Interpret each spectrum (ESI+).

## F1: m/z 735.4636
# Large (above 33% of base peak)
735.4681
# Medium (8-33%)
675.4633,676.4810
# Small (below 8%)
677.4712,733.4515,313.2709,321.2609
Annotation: Ion formula probably C36H72KO12+. This ion alone may not settle the call. RT 8.5 min.

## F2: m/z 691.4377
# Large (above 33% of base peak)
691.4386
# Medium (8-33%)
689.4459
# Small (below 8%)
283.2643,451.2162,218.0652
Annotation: Composition C34H68KO11+; not identified further. This ion alone may not settle the call. RT 8.5 min.

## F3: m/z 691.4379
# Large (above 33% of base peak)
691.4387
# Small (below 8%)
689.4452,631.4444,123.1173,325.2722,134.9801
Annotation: Composition C34H68KO11+; not identified further. This ion alone may not settle the call. RT 8.5 min.

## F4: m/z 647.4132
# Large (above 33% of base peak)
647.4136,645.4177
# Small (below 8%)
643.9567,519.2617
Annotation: Ion formula probably C32H64KO10+. This ion alone may not settle the call. RT 8.6 min.

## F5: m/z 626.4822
# Large (above 33% of base peak)
283.2631 [C18H35O2+]
# Medium (8-33%)
284.2657
# Small (below 8%)
623.0339,285.2678,133.0861,624.0324
Annotation: [M+NH4]+ of C32H64O10; a weak lead is CCCCCCCCCCCCCCCC(=O)OCCOCCOCCOCCOCCOCCOCCOCCO or something close to it. Class: Fatty Acyls. RT 8.6 min.
Ranked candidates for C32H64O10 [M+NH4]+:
- 70% CCCCCCCCCCCCCCCC(=O)OCCOCCOCCOCCOCCOCCOCCOCCO
- 30% none of these

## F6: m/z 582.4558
# Large (above 33% of base peak)
283.2626 [C18H35O2+]
# Medium (8-33%)
284.2670
# Small (below 8%)
133.0849 [C6H13O3+],285.2695
Annotation: Likely CCCCCCCCCCCCCCCC(=O)OCCOCCOCCOCCOCCOCCOCCO or a close isomer (C30H60O9, [M+NH4]+). Class: Fatty Acyls. RT 8.6 min.
Ranked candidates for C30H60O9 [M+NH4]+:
- 75% CCCCCCCCCCCCCCCC(=O)OCCOCCOCCOCCOCCOCCOCCO
- 25% none of these

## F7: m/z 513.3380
# Large (above 33% of base peak)
513.3387 [precursor]
# Medium (8-33%)
275.1088
# Small (below 8%)
276.1112,257.1025 [C12H17O6+],139.0766 [C8H11O2+],497.1959
Annotation: Likely CCCCCCCCCCCCCCCC(=O)OCCOCCOCCOCCOCC(=O)O or a close isomer (C26H50O8, [M+Na]+). This scan alone may not settle the call. RT 8.6 min.
Ranked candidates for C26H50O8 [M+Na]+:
- 73% CCCCCCCCCCCCCCCC(=O)OCCOCCOCCOCCOCC(=O)O
- 27% none of these

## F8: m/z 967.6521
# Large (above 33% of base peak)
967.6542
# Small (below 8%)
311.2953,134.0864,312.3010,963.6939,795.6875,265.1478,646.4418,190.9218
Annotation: Ion formula probably C48H96NaO17+. This ion alone may not settle the call. RT 9.0 min.

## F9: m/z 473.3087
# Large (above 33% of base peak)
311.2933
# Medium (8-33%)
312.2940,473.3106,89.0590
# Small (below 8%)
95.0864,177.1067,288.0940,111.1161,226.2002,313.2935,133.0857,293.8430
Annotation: By mass alone: 111.1161 C8H15+, 95.0864 C7H11+, 89.0590 C4H9O2+. RT 9.0 min.

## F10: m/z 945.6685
# Large (above 33% of base peak)
311.2947 [C20H39O2+]
# Medium (8-33%)
312.2979,133.0860 [C6H13O3+],177.1084,443.3696
# Small (below 8%)
89.0602 [C4H9O2+],879.5927,175.0990,313.2832,697.6705,924.6265,880.6140
Annotation: Ion C48H97O17+, likely [M+H]+ of C48H96O17; structure open. RT 9.1 min.
Ranked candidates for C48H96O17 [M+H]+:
- 19% CCCCCCCCCCCCCCCCCC(=O)OCCOCCOCCOCCOCCOCCOCCOCCOCCOCCOCCOCCOCCOCCOCCO (in silico)
- 81% none of these

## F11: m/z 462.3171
# Large (above 33% of base peak)
311.2953 [C20H39O2+ (loss of C7H5NO3)]
# Medium (8-33%)
312.2957,97.0998 [C7H13+]
# Small (below 8%)
81.0657,162.9146,355.3311,109.1035,184.8893,95.0843 [C7H11+]
Annotation: Ion formula probably C27H44NO5+. This scan alone may not settle the call. RT 9.1 min.
Ranked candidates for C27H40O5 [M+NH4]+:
- 6% CC1CCC2(OC1)OC1CC3C4CCC5CC(O)CCC5(C)C4C(=O)C(=O)C3(C)C1C2C
- 4% Nummularogenin, CC1CCC2(OC1)OC1CC3C4CCC5CC(O)C(=O)CC5(C)C4CC(=O)C3(C)C1C2C
- 90% none of these

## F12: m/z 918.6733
# Large (above 33% of base peak)
311.2943 [C20H39O2+]
# Medium (8-33%)
312.2949,133.0864 [C6H13O3+],918.6694 [precursor],399.3414
# Small (below 8%)
177.1144,443.3747 [C26H51O5+],397.2454 [C18H37O9+],221.1385,313.2974,902.6224,89.0594,237.0549,380.7554,265.1672,283.1736,131.0768,406.7473
Annotation: [M+NH4]+ of C46H92O16; a weak lead is CCCCCCCCCCCCCCCCCC(=O)OCCOCCOCCOCCOCCOCCOCCOCCOCCOCCOCCOCCOCCOCCO or something close to it. RT 9.1 min.
Ranked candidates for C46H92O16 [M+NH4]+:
- 66% CCCCCCCCCCCCCCCCCC(=O)OCCOCCOCCOCCOCCOCCOCCOCCOCCOCCOCCOCCOCCOCCO
- 34% none of these

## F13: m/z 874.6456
# Large (above 33% of base peak)
311.2947 [C20H39O2+]
# Medium (8-33%)
312.2972,177.1122 [C8H17O4+],133.0854 [C6H13O3+]
# Small (below 8%)
443.3730 [C26H51O5+],857.6066,265.1656 [C12H25O6+],109.0997,487.4032,504.6782
Annotation: Ion C44H92NO15+, likely [M+NH4]+ of C44H88O15; structure open. This scan alone may not settle the call. RT 9.1 min.
Ranked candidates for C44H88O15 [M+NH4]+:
- 16% CCCCCCCCCCCCCCCCCC(=O)OCCOCCOCCOCCOCCOCCOCCOCCOCCOCCOCCOCCOCCO (in silico)
- 84% none of these

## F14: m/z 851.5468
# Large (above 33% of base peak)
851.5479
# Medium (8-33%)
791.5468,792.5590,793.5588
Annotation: Ion formula probably C42H84KO14+. This ion alone may not settle the call. RT 9.2 min.

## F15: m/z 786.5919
# Large (above 33% of base peak)
311.2941 [C20H39O2+]
# Medium (8-33%)
312.2978,133.0867 [C6H13O3+]
# Small (below 8%)
177.1122 [C8H17O4+],786.5850 [precursor],313.2970,399.3473,355.3200,89.0592
Annotation: [M+NH4]+ of C40H80O13; a weak lead is CCCCCCCCCCCCCCCCCC(=O)OCCOCCOCCOCCOCCOCCOCCOCCOCCOCCOCCO or something close to it. Class: Fatty Acyls. RT 9.2 min.
Ranked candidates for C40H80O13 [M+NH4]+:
- 67% CCCCCCCCCCCCCCCCCC(=O)OCCOCCOCCOCCOCCOCCOCCOCCOCCOCCOCCO
- 33% none of these

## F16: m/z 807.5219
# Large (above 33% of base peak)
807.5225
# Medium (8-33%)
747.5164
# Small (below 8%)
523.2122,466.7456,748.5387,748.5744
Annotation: Composition C40H80KO13+; not identified further. This ion alone may not settle the call. RT 9.2 min.

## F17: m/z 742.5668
# Large (above 33% of base peak)
311.2943 [C20H39O2+]
# Medium (8-33%)
312.2977
# Small (below 8%)
133.0862 [C6H13O3+],177.1101,89.0594
Annotation: [M+NH4]+ of C38H76O12; a weak lead is CCCCCCCCCCCCCCCCCC(=O)OCCOCCOCCOCCOCCOCCOCCOCCOCCOCCO or something close to it. RT 9.2 min.
Ranked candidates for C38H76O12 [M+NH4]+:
- 69% CCCCCCCCCCCCCCCCCC(=O)OCCOCCOCCOCCOCCOCCOCCOCCOCCOCCO
- 31% none of these

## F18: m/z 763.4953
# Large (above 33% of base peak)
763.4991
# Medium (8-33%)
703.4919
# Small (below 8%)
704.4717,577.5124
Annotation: Composition C38H76KO12+; not identified further. This ion alone may not settle the call. RT 9.2 min.

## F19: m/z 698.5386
# Large (above 33% of base peak)
311.2947 [C20H39O2+]
# Medium (8-33%)
312.2975
# Small (below 8%)
133.0856 [C6H13O3+],313.2976
Annotation: [M+NH4]+ of C36H72O11; a weak lead is CCCCCCCCCCCCCCCCCC(=O)OCCOCCOCCOCCOCCOCCOCCOCCOCCO or something close to it. RT 9.3 min.
Ranked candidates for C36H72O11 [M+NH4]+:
- 70% CCCCCCCCCCCCCCCCCC(=O)OCCOCCOCCOCCOCCOCCOCCOCCOCCO
- 30% none of these

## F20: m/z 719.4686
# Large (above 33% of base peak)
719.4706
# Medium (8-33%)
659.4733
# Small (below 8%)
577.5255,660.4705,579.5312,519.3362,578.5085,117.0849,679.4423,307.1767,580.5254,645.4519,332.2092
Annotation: Ion formula probably C36H72KO11+. This ion alone may not settle the call. RT 9.3 min.

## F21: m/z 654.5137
# Large (above 33% of base peak)
311.2946 [C20H39O2+]
# Medium (8-33%)
312.2973
# Small (below 8%)
133.0860,313.2991
Annotation: Likely CCCCCCCCCCCCCCCCCC(=O)OCCOCCOCCOCCOCCOCCOCCOCCO or a close isomer (C34H68O10, [M+NH4]+). RT 9.3 min.
Ranked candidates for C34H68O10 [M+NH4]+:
- 74% CCCCCCCCCCCCCCCCCC(=O)OCCOCCOCCOCCOCCOCCOCCOCCO
- 26% none of these

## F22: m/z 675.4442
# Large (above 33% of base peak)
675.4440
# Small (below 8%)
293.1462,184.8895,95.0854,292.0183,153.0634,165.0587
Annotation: Composition C34H68KO10+; not identified further. This ion alone may not settle the call. RT 9.3 min.

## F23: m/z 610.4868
# Large (above 33% of base peak)
311.2941 [C20H39O2+]
# Medium (8-33%)
312.2966
# Small (below 8%)
313.3007,89.0579
Annotation: [M+NH4]+ of C32H64O9; a weak lead is CCCCCCCCCCCCCCCCCC(=O)OCCOCCOCCOCCOCCOCCOCCO or something close to it. Class: Fatty Acyls. RT 9.3 min.
Ranked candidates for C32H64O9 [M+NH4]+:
- 58% CCCCCCCCCCCCCCCCCC(=O)OCCOCCOCCOCCOCCOCCOCCO
- 42% none of these

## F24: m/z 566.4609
# Large (above 33% of base peak)
311.2932 [C20H39O2+]
# Medium (8-33%)
312.2960,282.2763 [C18H36NO+]
# Small (below 8%)
310.3094 [C20H40NO+],281.2944,235.1836,309.3223,283.2763,328.3467,287.1477,564.6041,97.0997
Annotation: [M+NH4]+ of C30H60O8; a weak lead is CCCCCCCCCCCCCCCCCC(=O)OCCOCCOCCOCCOCCOCCO or something close to it. Class: Fatty Acyls. RT 9.4 min.
Ranked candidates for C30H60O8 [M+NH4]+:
- 69% CCCCCCCCCCCCCCCCCC(=O)OCCOCCOCCOCCOCCOCCO
- 31% none of these

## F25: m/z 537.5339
# Large (above 33% of base peak)
282.2799 [C18H36NO+]
# Medium (8-33%)
281.2951 [C18H37N2+],283.2848
# Small (below 8%)
299.3105,254.2490 [C16H32NO+],155.9579,426.7934,271.2790,354.8120,147.0407
Annotation: [M+H]+ of C34H68N2O2; a weak lead is N-[2-(hexadecanoylamino)ethyl]hexadecanamide, CCCCCCCCCCCCCCCC(=O)NCCNC(=O)CCCCCCCCCCCCCCC or something close to it. RT 9.6 min.
Ranked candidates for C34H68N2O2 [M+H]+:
- 67% N-[2-(hexadecanoylamino)ethyl]hexadecanamide, CCCCCCCCCCCCCCCC(=O)NCCNC(=O)CCCCCCCCCCCCCCC
- 33% none of these

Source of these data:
Instrument: maXis
Title: Bile Acid Bioreactor Samples
Keywords: Bile Acids
